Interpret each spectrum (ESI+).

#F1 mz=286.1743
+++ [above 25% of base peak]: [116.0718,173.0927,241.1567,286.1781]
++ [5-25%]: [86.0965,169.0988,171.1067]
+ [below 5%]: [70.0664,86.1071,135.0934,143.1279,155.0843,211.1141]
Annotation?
Likely formula C13H23N3O4 ([M+H]+, ion C13H24N3O4+). (p = 0.77). It comes off at 10.2 min.
Candidates for C13H23N3O4 [M+H]+, with the chance of each: CC(C)CC(N)C(=O)NCC(=O)N1CCCC1C(=O)O: 34%; Ile-Gly-Pro, CCC(C)C(N)C(=O)NCC(=O)N1CCCC1C(=O)O: 19%; Ile-Pro-Gly, CCC(C)C(N)C(=O)N1CCCC1C(=O)NCC(=O)O: 7%; Leu-Pro-Gly, CC(C)CC(N)C(=O)N1CCCC1C(=O)NCC(=O)O: 5%; something else: 35%
Peak formulas, by exact mass: 286.1781 C13H24N3O4+ (precursor); 241.1567 C12H21N2O3+; 173.0927 C7H13N2O3+; 169.0988 C8H13N2O2+; 116.0718 C5H10NO2+; 86.0965 C5H12N+

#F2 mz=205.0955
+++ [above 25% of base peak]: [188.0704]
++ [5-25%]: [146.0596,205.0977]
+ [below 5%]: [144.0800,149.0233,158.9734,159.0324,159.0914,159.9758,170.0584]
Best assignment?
Likely Tryptophan, NC(Cc1c[nH]c2ccccc12)C(=O)O (C11H12N2O2, [M+H]+). (p = 0.77). It comes off at 6.4 min.
Candidates for C11H12N2O2 [M+H]+, with the chance of each: Tryptophan, NC(Cc1c[nH]c2ccccc12)C(=O)O: 77%; something else: 23%
Peak formulas, by exact mass: 205.0977 C11H13N2O2+ (precursor); 188.0704 C11H10NO2+; 146.0596 C9H8NO+

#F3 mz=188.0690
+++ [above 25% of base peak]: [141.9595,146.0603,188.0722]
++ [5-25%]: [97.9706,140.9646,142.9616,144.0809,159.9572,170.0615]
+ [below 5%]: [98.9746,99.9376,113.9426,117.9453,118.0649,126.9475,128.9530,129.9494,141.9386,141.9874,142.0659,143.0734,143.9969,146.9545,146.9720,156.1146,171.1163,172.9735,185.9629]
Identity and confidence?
The ion is C11H10NO2+. It comes off at 6.1 min.

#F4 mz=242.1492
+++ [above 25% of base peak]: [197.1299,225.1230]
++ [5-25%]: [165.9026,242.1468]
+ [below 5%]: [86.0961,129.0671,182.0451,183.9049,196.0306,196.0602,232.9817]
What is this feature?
Likely CC(C)CC1NC(=O)C(CCC(N)=O)NC1=O or a close isomer (C11H19N3O3, [M+H]+). Class: Carboxylic acids and derivatives. (p = 0.71). It comes off at 9.9 min.
Candidates for C11H19N3O3 [M+H]+, with the chance of each: CC(C)CC1NC(=O)C(CCC(N)=O)NC1=O: 71%; something else: 29%
Peak formulas, by exact mass: 225.1230 C11H17N2O3+; 197.1299 C10H17N2O2+; 129.0671 C5H9N2O2+; 86.0961 C5H12N+

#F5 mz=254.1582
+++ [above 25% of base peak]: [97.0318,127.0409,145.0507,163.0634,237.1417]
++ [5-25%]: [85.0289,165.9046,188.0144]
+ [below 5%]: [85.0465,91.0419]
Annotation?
Best ion formula, uncertain: C10H24NO6+. A better scan would help confirm this. Much of the strong signal is not assigned to this ion. It comes off at 9.4 min.

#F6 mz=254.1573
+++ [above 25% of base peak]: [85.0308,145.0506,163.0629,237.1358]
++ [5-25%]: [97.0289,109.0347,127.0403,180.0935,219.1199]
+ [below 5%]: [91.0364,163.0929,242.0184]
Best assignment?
Best ion formula, uncertain: C10H24NO6+. Much of the strong signal is not assigned to this ion. It comes off at 9.5 min.

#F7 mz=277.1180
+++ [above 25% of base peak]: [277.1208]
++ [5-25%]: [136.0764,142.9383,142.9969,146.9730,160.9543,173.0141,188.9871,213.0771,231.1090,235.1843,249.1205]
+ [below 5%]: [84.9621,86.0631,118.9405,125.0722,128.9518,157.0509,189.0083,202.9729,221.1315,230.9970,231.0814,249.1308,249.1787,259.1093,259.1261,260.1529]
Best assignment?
Best ion formula, uncertain: C14H17N2O4+. It comes off at 8.6 min.

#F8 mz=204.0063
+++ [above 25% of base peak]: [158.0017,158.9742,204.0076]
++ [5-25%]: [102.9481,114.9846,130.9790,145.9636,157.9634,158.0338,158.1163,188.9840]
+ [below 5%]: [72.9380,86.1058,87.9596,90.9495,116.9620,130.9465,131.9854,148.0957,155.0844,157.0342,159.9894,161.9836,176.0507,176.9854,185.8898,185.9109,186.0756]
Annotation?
Likely inorganic or metal-containing ion. (p = 0.80). It comes off at 1.4 min.

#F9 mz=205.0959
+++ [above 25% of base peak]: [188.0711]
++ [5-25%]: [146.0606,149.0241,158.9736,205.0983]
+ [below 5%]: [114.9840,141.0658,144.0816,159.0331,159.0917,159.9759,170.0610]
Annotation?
Likely Tryptophan, NC(Cc1c[nH]c2ccccc12)C(=O)O (C11H12N2O2, [M+H]+). Class: Indoles and derivatives. (p = 0.76). It comes off at 6.2 min.
Candidates for C11H12N2O2 [M+H]+, with the chance of each: Tryptophan, NC(Cc1c[nH]c2ccccc12)C(=O)O: 76%; something else: 24%
Peak formulas, by exact mass: 205.0983 C11H13N2O2+ (precursor); 188.0711 C11H10NO2+; 146.0606 C9H8NO+

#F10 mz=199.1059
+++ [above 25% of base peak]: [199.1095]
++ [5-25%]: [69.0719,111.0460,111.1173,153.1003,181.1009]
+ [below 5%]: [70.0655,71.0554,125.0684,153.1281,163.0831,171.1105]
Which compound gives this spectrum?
The ion is C9H15N2O3+. It comes off at 1.5 min.

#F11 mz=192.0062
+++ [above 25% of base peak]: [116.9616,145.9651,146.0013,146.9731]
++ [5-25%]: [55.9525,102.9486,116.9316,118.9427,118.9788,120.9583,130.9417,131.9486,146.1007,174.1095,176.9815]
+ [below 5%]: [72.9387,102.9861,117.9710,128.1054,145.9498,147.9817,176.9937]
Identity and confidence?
Likely inorganic or metal-containing ion. (p = 0.80). It comes off at 1.5 min.

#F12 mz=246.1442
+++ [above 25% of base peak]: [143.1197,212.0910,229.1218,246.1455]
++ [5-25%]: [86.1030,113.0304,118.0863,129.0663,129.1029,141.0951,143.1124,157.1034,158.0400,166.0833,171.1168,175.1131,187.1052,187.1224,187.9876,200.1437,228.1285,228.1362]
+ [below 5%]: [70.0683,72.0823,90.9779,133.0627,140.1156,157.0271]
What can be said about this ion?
Best ion formula, uncertain: C10H20N3O4+. A better scan would help confirm this. It comes off at 1.3 min.

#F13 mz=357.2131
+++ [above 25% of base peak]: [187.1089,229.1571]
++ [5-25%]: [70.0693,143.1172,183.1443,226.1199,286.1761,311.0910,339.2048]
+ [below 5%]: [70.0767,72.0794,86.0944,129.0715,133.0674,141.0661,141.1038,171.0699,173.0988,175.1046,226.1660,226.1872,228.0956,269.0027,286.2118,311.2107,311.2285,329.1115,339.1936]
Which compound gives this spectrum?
Best ion formula, uncertain: C16H29N4O5+. (p = 0.58). It comes off at 10.4 min.
Candidates for C16H28N4O5 [M+H]+, with the chance of each: Gln-Pro-Ile, CCC(C)C(NC(=O)C1CCCN1C(=O)C(N)CCC(N)=O)C(=O)O: 21%; CCC(C)C(NC(=O)C1CCCN1C(=O)CNC(=O)C(C)N)C(=O)O: 5%; something else: 74%
Peak formulas, by exact mass: 339.2048 C16H27N4O4+; 311.2107 C15H27N4O3+; 286.2118 C14H28N3O3+; 286.1761 C13H24N3O4+; 229.1571 C11H21N2O3+; 226.1199 C10H16N3O3+; 187.1089 C8H15N2O3+; 143.1172 C7H15N2O+

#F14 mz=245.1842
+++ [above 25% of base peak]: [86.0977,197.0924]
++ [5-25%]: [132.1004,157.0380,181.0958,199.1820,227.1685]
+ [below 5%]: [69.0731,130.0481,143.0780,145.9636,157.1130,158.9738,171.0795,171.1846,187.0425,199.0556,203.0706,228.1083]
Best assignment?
Best ion formula, uncertain: C12H25N2O3+. A better scan would help confirm this. (p = 0.70). It comes off at 10.1 min.
Candidates for C12H24N2O3 [M+H]+, with the chance of each: H-Leu-Ile-OH, CCC(C)C(NC(=O)C(N)CC(C)C)C(=O)O: 8%; Leucylleucine, CC(C)CC(N)C(=O)NC(CC(C)C)C(=O)O: 5%; H-Ile-Leu-OH, CCC(C)C(N)C(=O)NC(CC(C)C)C(=O)O: 3%; something else: 84%
Peak formulas, by exact mass: 199.1820 C11H23N2O+; 86.0977 C5H12N+

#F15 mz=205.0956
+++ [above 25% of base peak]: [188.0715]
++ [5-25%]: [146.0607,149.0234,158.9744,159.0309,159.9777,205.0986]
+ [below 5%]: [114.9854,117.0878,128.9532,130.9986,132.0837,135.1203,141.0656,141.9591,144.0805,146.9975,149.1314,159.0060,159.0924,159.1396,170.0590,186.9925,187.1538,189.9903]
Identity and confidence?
[M+H]+ of C11H12N2O2; best candidate, uncertain: Tryptophan, NC(Cc1c[nH]c2ccccc12)C(=O)O. (p = 0.56). It comes off at 6.1 min.
Candidates for C11H12N2O2 [M+H]+, with the chance of each: Tryptophan, NC(Cc1c[nH]c2ccccc12)C(=O)O: 56%; 2-(1H-indol-3-ylmethylamino)acetic acid, O=C(O)CNCc1c[nH]c2ccccc12: 9%; something else: 35%
Peak formulas, by exact mass: 205.0986 C11H13N2O2+ (precursor); 188.0715 C11H10NO2+; 146.0607 C9H8NO+

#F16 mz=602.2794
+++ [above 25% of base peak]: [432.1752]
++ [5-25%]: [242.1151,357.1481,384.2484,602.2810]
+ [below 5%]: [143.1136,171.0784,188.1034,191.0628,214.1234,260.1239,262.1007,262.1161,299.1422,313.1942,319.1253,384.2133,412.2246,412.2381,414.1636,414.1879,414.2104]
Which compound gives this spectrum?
Likely formula C24H39N7O11 ([M+H]+, ion C24H40N7O11+). A better scan would help confirm this. (p = 0.80). It comes off at 10.1 min.
Peak formulas, by exact mass: 602.2810 C24H40N7O11+ (precursor); 357.1481 C12H25N2O10+; 171.0784 C7H11N2O3+

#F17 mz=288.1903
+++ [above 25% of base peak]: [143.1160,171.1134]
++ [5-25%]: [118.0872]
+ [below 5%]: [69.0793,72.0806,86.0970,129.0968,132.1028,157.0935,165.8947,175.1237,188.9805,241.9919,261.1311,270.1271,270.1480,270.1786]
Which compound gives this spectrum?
Likely formula C13H25N3O4 ([M+H]+, ion C13H26N3O4+). Much of the strong signal is not assigned to this ion. It comes off at 10.3 min.

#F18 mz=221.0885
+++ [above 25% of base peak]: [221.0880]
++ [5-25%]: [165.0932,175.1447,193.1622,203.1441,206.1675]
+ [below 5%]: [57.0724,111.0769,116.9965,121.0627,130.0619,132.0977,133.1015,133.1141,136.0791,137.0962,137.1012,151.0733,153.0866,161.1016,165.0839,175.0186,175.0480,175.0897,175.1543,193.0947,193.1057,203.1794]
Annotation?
Best ion formula, uncertain: C9H14N2NaO3+. This ion alone may not settle the call. It comes off at 1.5 min.

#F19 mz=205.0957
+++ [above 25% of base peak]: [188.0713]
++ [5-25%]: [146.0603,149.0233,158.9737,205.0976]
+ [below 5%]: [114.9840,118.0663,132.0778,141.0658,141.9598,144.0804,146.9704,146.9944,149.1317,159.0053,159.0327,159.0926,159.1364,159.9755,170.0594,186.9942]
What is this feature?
Likely Tryptophan, NC(Cc1c[nH]c2ccccc12)C(=O)O (C11H12N2O2, [M+H]+). Class: Indoles and derivatives. (p = 0.75). It comes off at 6.2 min.
Candidates for C11H12N2O2 [M+H]+, with the chance of each: Tryptophan, NC(Cc1c[nH]c2ccccc12)C(=O)O: 75%; something else: 25%
Peak formulas, by exact mass: 205.0976 C11H13N2O2+ (precursor); 188.0713 C11H10NO2+; 146.0603 C9H8NO+

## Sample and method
Acquired on: TripleTOF 5600
Preparation in this study: Cell-free supernatant lyophilized, extracted with cold acetone, resuspended in water:acetonitrile 95:5. Phenyl-Hexyl nanoLC, TripleTOF 5600+ ESI positive, data-dependent acquisition.
Study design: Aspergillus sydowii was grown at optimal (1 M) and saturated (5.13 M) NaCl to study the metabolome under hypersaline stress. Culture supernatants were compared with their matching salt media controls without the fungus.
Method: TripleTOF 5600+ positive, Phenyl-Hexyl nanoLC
Treatment: 1 M NaCl (optimal)
Run type: medium control
Material: culture medium
Project: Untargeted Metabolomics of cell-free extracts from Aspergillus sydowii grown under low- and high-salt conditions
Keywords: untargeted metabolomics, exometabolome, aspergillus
